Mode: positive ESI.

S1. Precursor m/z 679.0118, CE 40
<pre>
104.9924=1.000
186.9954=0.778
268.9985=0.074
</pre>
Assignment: Reads as salt cluster ion (C16H24O16Na9+). Retention 9.8 min.

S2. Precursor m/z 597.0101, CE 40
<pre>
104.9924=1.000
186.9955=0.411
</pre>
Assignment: Reads as salt cluster ion (C14H21O14Na8+). Retention 9.7 min.

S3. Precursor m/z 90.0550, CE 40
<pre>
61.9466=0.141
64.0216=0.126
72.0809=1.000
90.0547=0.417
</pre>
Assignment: Ion formula C3H8NO2+; adduct and structure open. Some main peaks are unassigned, so the spectrum may be mixed. Retention 9.7 min.

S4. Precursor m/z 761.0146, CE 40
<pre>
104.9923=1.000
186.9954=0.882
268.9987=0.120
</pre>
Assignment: Reads as salt cluster ion (C18H27O18Na10+). Retention 9.8 min.

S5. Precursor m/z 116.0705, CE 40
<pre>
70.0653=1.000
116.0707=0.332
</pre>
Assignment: Ion C5H10NO2+, likely [M+H]+ of C5H9NO2; structure open. Likely class: Carboxylic acids and derivatives. This scan alone may not settle the call. Retention 9.7 min.
Ranked candidates for C5H9NO2 [M+H]+: Proline, O=C(O)C1CCCN1: 0.31; Allylglycine, C=CCC(N)C(=O)O: 0.03; none of these: 0.66
Assigned peaks: m/z 116.0707 C5H10NO2+ (precursor); m/z 70.0653 C4H8N+

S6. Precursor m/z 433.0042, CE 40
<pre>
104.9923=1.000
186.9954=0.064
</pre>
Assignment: Reads as salt cluster ion (C10H15O10Na6+). Retention 9.7 min.

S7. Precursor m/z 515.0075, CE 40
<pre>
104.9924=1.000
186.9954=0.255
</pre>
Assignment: Reads as salt cluster ion (C12H18O12Na7+). Retention 9.7 min.

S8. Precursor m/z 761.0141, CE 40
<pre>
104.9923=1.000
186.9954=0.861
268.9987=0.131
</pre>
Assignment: Reads as salt cluster ion (C18H27O18Na10+). Retention 9.6 min.

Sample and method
Species: Mus musculus
Mass spectrometer: Thermo Q Exactive Plus Orbitrap
Preparation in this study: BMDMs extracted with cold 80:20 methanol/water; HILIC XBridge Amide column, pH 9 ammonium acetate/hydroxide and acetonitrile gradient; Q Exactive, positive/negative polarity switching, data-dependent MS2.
Treatment: untreated
Genotype: wild type
Material: bone marrow-derived macrophages
Sample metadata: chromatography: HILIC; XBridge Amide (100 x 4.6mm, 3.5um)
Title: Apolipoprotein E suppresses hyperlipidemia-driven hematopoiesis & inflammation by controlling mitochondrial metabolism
